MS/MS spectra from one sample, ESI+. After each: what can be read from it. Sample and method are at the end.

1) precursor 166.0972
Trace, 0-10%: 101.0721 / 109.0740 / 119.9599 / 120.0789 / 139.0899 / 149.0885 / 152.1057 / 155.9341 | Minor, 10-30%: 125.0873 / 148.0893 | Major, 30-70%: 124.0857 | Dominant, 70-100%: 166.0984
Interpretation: Ion formula C8H12N3O+; adduct and structure open. A better scan would help confirm this. RT 13.3 min.

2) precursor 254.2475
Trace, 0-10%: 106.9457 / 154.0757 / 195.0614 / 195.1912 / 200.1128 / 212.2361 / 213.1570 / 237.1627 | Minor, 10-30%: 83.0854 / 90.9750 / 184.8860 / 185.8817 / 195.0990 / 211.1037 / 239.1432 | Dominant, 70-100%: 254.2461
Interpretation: Ion formula probably C16H32NO+. A better scan would help confirm this. RT 13.3 min.

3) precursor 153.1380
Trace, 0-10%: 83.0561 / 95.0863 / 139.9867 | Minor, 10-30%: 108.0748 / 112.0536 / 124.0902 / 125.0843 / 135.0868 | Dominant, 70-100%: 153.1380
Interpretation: Ion formula probably C9H17N2+. A better scan would help confirm this. RT 13.3 min.

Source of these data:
Source: Citrus sinensis
Acquired on: maXis 4G
Preparation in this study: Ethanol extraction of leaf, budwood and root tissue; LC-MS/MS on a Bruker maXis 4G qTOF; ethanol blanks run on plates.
Sample: material: Roots; extract: ethanol; setting: orchard grove; disease rating: 0.5; genotype: rootstock Sour Orange; strain: Parson Brown scion
Study: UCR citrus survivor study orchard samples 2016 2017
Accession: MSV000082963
